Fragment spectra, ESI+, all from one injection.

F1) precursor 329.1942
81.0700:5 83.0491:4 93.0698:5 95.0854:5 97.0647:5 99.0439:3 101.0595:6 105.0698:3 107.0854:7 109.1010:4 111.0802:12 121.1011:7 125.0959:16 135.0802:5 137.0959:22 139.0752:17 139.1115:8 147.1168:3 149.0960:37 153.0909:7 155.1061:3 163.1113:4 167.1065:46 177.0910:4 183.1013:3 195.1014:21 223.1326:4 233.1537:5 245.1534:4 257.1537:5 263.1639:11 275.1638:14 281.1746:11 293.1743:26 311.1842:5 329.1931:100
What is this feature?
Mass differences fit H2O to 311.1842, 2 H2O to 293.1743, 3 H2O to 275.1638. Formula candidates: C17H29O6+ 0.83. Assuming C17H29O6+: assigned ions: 311.1842 C17H27O5+, 293.1743 C17H25O4+, 281.1746 C16H25O4+, 275.1638 C17H23O3+, 263.1639 C16H23O3+, 257.1537 C17H21O2+, 245.1534 C16H21O2+, 233.1537 C15H21O2+, 223.1326 C13H19O3+, 195.1014 C11H15O3+, 183.1013 C10H15O3+, 177.0910 C11H13O2+, 167.1065 C10H15O2+, 163.1113 C11H15O+, 155.1061 C9H15O2+, 153.0909 C9H13O2+, 149.0960 C10H13O+, 147.1168 C11H15+, 139.1115 C9H15O+, 139.0752 C8H11O2+, 137.0959 C9H13O+, 111.0802 C7H11O+, 109.1010 C8H13+, 107.0854 C8H11+, 105.0698 C8H9+, 101.0595 C5H9O2+, 99.0439 C5H7O2+, 97.0647 C6H9O+, 95.0854 C7H11+, 93.0698 C7H9+, 83.0491 C5H7O+, 81.0700 C6H9+. Observed at 201 s.

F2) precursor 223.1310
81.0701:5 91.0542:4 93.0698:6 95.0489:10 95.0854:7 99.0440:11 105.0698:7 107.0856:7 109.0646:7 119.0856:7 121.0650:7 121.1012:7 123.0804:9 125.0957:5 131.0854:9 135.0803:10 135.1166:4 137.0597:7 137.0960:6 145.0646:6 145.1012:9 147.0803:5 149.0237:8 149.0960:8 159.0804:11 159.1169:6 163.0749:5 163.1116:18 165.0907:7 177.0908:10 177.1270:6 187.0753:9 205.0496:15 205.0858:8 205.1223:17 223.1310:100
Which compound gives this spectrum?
Small ions: 163.1116 C11H15O+, 159.1169 C12H15+, 149.0960 C10H13O+, 145.1012 C11H13+, 137.0960 C9H13O+, 135.1166 C10H15+, 131.0854 C10H11+, 119.0856 C9H11+, 109.0646 C7H9O+, 107.0856 C8H11+, 105.0698 C8H9+, 99.0440 C5H7O2+, 95.0854 C7H11+, 95.0489 C6H7O+, 93.0698 C7H9+, 91.0542 C7H7+, 81.0701 C6H9+. Often a marker: 91.0542 (benzyl or tropylium); isomers are possible. Observed at 179 s.

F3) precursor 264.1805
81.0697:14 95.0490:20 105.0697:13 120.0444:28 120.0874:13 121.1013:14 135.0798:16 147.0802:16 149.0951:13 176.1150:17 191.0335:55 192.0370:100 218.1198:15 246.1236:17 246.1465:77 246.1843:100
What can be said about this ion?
Best ion formula, uncertain: C12H26NO5+. Another ion of the same compound would help confirm this. Observed at 193 s.

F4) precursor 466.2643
79.0543:12[C6H7+] 81.0701:18[C6H9+] 83.0493:8[C5H7O+] 83.0856:17[C6H11+] 93.0698:10[C7H9+] 95.0853:20[C7H11+] 97.0647:7[C6H9O+] 97.1010:46[C7H13+] 99.0443:9[C5H7O2+] 107.0855:24[C8H11+] 123.0803:62 125.0959:100 127.0742:10 133.1012:11[C10H13+] 135.0802:11 137.0960:10[C9H13O+] 141.0899:14[C8H13O2+] 143.1065:6[C8H15O2+] 151.0754:51[C9H11O2+] 153.0905:13[C9H13O2+] 169.0857:13[C9H13O3+] 171.1016:22[C9H15O3+] 176.9446:6 187.0961:13[C9H15O4+] 189.1119:83[C9H17O4+] 204.1382:17[C13H18NO+] 217.1056:8 225.1107:12 227.1274:65[C12H19O4+] 243.1223:23[C12H19O5+] 245.1383:92[C12H21O5+] 261.1327:15[C12H21O6+] 287.1483:75[C14H23O6+] 296.1849:7 413.2160:73[C21H33O8+ (2 H2O + NH3 lost)] 431.2260:26[C21H35O9+ (H2O + NH3 lost)]
Which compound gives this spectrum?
Best ion formula, uncertain: C21H40NO10+. Observed at 225 s.

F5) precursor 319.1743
79.0543:10[C6H7+] 81.0699:8[C6H9+] 91.0543:5[C7H7+] 93.0699:13[C7H9+] 95.0490:5[C6H7O+] 95.0853:8[C7H11+] 99.0439:6[C5H7O2+] 105.0697:6[C8H9+] 107.0852:8[C8H11+] 109.0647:6[C7H9O+] 111.1167:6[C8H15+] 119.0489:6[C8H7O+] 119.0854:9[C9H11+] 121.0649:6[C8H9O+] 121.1010:47 123.0439:20[C7H7O2+] 125.0596:6[C7H9O2+] 131.0853:5[C10H11+] 135.0804:9 135.1169:12[C10H15+] 137.0601:6[C8H9O2+] 139.1120:17[C9H15O+] 145.1008:8[C11H13+] 147.0439:26[C9H7O2+] 149.0959:11[C10H13O+] 151.0756:5[C9H11O2+] 163.1117:22[C11H15O+] 165.0175:5[C8H5O4+] 165.0542:13[C9H9O3+] 165.0903:4[C10H13O2+] 167.0337:100[C8H7O4+] 181.1219:7[C11H17O2+] 227.1272:16[C12H19O4+ (C3H8O3 lost)] 245.1376:49[C12H21O5+ (C3H6O2 lost)] 273.0389:6 301.1659:13
What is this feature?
Best ion formula, uncertain: C15H27O7+. Another ion of the same compound would help confirm this. Observed at 187 s.

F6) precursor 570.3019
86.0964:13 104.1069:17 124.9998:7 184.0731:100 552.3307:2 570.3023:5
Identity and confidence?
Small ions: 104.1069 C5H14NO+, 86.0964 C5H12N+. Often a marker: 104.1069 (choline); isomers are possible. Formula candidates: C25H49NO11P+ 0.22. Observed at 212 s.

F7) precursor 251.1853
81.0700:45[C6H9+] 93.0698:61[C7H9+] 95.0491:46[C6H7O+] 95.0856:48[C7H11+] 99.0438:35[C5H7O2+] 105.0701:45[C8H9+] 107.0854:46[C8H11+] 109.0647:100[C7H9O+] 117.0909:59[C6H13O2+] 119.0855:35[C9H11+] 121.0646:33[C8H9O+] 121.1011:29 123.0441:28 123.0803:87 131.0853:51[C10H11+] 133.1011:66[C10H13+] 135.0801:42 137.0959:32[C9H13O+] 145.1007:67 147.0802:34 147.1167:33[C11H15+] 149.0963:42[C10H13O+] 159.0807:39 173.0961:58 173.1322:39 175.0756:66 175.1122:42 187.1111:31 191.1078:47 191.1424:30 205.0851:36 205.1220:33 215.1060:32 215.1429:29 233.1178:78 233.1520:52
Which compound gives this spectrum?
Ion C12H27O5+, likely [M+H]+ of C12H26O5; structure open. This scan alone may not settle the call. Observed at 174 s.
Chance of each structure for C12H26O5 [M+H]+: 2,2'-(Oxydimethanediyl)bis(2-ethylpropane-1,3-diol), CCC(CO)(CO)COCC(CC)(CO)CO (6%); CCC(CO)(COCC(C)O)COCC(C)O (in silico) (5%); other (89%)

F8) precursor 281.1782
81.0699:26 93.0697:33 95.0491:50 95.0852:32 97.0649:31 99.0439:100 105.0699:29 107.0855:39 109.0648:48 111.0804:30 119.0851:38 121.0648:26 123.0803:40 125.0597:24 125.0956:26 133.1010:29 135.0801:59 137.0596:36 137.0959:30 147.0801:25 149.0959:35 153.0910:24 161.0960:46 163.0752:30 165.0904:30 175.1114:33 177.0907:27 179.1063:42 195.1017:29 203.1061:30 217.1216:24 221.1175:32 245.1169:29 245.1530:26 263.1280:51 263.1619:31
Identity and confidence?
Best ion formula, uncertain: C12H26NO6+. What was isolated is the M+1 isotope of that ion. Observed at 182 s.

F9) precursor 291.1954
81.0699:32[C6H9+] 93.0698:42[C7H9+] 95.0491:23[C6H7O+] 95.0854:33[C7H11+] 97.0646:27[C6H9O+] 99.0439:45[C5H7O2+] 105.0698:28[C8H9+] 107.0854:50[C8H11+] 109.0647:35[C7H9O+] 109.1010:36[C8H13+] 119.0854:44[C9H11+] 121.1010:40 123.0802:36 125.0595:51[C7H9O2+] 125.0959:38 127.1116:37[C8H15O+] 131.0854:27[C10H11+] 133.1012:28[C10H13+] 135.0801:34 135.1169:22[C10H15+] 137.0958:28[C9H13O+] 145.1009:30[C11H13+] 147.0802:20[C10H11O+] 147.1165:29[C11H15+] 149.0959:100[C10H13O+] 155.1066:21[C9H15O2+] 161.0957:26[C11H13O+] 163.1114:30[C11H15O+] 165.0908:26[C10H13O2+] 173.1323:21[C13H17+] 175.1116:20[C12H15O+] 189.1265:20[C13H17O+] 207.1010:29[C12H15O3+ (C6H12 lost)] 233.1530:26[C15H21O2+ (C3H6O lost)] 275.1638:42[C17H23O3+ (CH4 lost)] 275.1995:28
Best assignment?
Ion C18H27O3+, likely [M+H]+ of C18H26O3; structure open. Observed at 195 s.

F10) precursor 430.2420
81.0699:10[C6H9+] 84.0807:8[C5H10N+ tetrahydropyridinium (piperidine type)] 95.0855:2 99.0438:9[C5H7O2+] 102.0912:11[C5H12NO+] 115.0387:14[C5H7O3+ (piece *C(=O)CCC(=O)OC)] 123.1166:26[C9H15+] 159.0650:35[C7H11O4+ (piece *CCOC(=O)CCC(=O)OC)] 176.0915:4[C7H14NO4+] 216.1228:100[C10H18NO4+] 242.1388:5[C12H20NO4+] 430.2429:26[C21H36NO8+ (precursor)]
Identity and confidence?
Likely COC(=O)CCC(=O)OCCN1C(C)(C)CC(OC(=O)CCC(=O)OC)CC1(C)C (C21H35NO8, [M+H]+). Class: Carboxylic acids and derivatives. Observed at 182 s.
Chance of each structure for C21H35NO8 [M+H]+: COC(=O)CCC(=O)OCCN1C(C)(C)CC(OC(=O)CCC(=O)OC)CC1(C)C (78%); other (22%)

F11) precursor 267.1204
81.0699:29[C6H9+] 85.0647:49[C5H9O+] 93.0697:32[C7H9+] 95.0491:33[C6H7O+] 95.0854:32[C7H11+] 97.0646:32[C6H9O+] 99.0440:52[C5H7O2+] 105.0697:25[C8H9+] 107.0853:37[C8H11+] 109.0647:33[C7H9O+] 111.0804:19[C7H11O+] 119.0853:22[C9H11+] 121.0647:28[C8H9O+] 121.1010:25 123.0801:35 125.0596:32[C7H9O2+] 125.0960:23 131.0854:19[C10H11+] 133.1006:24[C10H13+] 135.0802:32 139.0750:21[C8H11O2+] 145.1009:27[C11H13+] 147.0802:20[C10H11O+] 147.1171:22[C11H15+] 149.0963:36[C10H13O+] 151.0752:41[C9H11O2+] 163.1112:25[C11H15O+] 167.1065:39[C10H15O2+] 179.1066:21[C11H15O2+ (CH5NaO3 lost)] 189.1272:37 191.1062:43[C12H15O2+ (H5NaO3 lost)] 209.1171:78[C12H17O3+ (H3NaO2 lost)] 231.1379:43 249.1113:22 249.1482:67 267.1204:100[C12H20NaO5+ (precursor)]
Best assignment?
Ion C12H20NaO5+, likely [M+Na]+ of C12H20O5; structure open. Observed at 204 s.

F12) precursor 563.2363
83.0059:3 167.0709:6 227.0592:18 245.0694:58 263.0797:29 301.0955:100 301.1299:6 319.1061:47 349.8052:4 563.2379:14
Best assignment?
Small ions: 167.0709 C9H11O3+. Formula candidates: C29H36N2NaO8+ 0.33. Observed at 183 s.

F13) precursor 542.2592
86.0966:3 121.0647:3 124.9991:2 131.0491:7[C9H7O+] 133.0645:27[C9H9O+] 135.0800:6 137.0595:100[C8H9O2+] 145.0648:3 151.0745:10[C9H11O2+] 163.0751:54[C10H11O2+] 177.0907:3 181.0491:4 184.0732:20[C9H12O4+•] 189.0907:4 203.1060:7[C13H15O2+] 263.1074:2 295.1321:18[C19H19O3+] 327.1577:24 542.2635:3[C26H40NO11+ (precursor)]
What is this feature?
Tentatively Secoisolariciresinol monoglucoside, COc1cc(CC(CO)C(COC2OC(CO)C(O)C(O)C2O)Cc2ccc(O)c(OC)c2)ccc1O or a related isomer (C26H36O11, [M+NH4]+). Class: Lignan glycosides. Observed at 181 s.
Chance of each structure for C26H36O11 [M+NH4]+: Secoisolariciresinol monoglucoside, COc1cc(CC(CO)C(COC2OC(CO)C(O)C(O)C2O)Cc2ccc(O)c(OC)c2)ccc1O (53%); COc1cc(CC(CO)C(CO)Cc2ccc(OC3OC(CO)C(O)C(O)C3O)c(OC)c2)ccc1O (10%); other (37%)

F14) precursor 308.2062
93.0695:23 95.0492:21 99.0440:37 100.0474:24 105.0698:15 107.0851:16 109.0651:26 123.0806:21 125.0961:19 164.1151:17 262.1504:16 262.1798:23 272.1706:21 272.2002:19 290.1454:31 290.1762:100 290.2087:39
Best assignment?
Small ions: 109.0651 C7H9O+, 107.0851 C8H11+, 105.0698 C8H9+, 99.0440 C5H7O2+, 95.0492 C6H7O+, 93.0695 C7H9+. Observed at 183 s.

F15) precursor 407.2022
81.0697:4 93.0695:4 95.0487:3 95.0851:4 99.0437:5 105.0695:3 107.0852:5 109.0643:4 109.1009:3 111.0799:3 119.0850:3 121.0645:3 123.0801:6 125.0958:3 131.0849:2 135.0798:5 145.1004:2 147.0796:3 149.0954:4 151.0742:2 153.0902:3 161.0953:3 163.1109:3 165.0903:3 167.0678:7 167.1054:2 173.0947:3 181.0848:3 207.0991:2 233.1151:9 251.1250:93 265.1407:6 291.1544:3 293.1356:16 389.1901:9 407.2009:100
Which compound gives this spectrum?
Formula candidates: C20H32NaO7+ 0.26. Observed at 223 s.

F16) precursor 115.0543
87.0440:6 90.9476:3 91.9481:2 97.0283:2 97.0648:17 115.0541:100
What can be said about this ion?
Best ion formula, uncertain: C9H7+. May be an in-source fragment. Observed at 180 s.

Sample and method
Species named by the depositors: Homo sapiens
Instrument: Q Exactive
Extract: ethanol
Setting: house
Material: surface swab
Dataset: Homechem LCMS data
Tags: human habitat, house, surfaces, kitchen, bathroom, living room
